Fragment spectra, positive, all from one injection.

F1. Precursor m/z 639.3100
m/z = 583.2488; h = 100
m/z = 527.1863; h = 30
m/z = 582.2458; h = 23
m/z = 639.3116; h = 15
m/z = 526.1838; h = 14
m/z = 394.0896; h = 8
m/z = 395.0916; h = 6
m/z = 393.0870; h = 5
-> Losses from the precursor: C4H8 to 583.2488. Retention 8.0 min.

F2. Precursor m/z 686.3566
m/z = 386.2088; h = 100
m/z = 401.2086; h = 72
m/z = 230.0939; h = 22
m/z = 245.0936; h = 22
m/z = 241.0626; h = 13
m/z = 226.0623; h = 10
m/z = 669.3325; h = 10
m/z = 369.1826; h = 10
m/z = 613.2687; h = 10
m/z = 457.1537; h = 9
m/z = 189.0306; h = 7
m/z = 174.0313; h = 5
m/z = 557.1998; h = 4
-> Candidate ion formulas, none certain: C34H58NO9P2+ 0.17. Losses from the precursor: NH3 to 669.3325. Retention 8.1 min.

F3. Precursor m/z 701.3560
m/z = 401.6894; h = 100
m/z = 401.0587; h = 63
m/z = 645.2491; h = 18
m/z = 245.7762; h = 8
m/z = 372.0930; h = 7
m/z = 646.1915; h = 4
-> Best ion formula, uncertain: C35H59O10P2+. This scan alone may not settle the call. Much of the strong signal is not assigned to this ion. Retention 8.4 min.

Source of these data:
Instrument: LTQ Velos ETD
Run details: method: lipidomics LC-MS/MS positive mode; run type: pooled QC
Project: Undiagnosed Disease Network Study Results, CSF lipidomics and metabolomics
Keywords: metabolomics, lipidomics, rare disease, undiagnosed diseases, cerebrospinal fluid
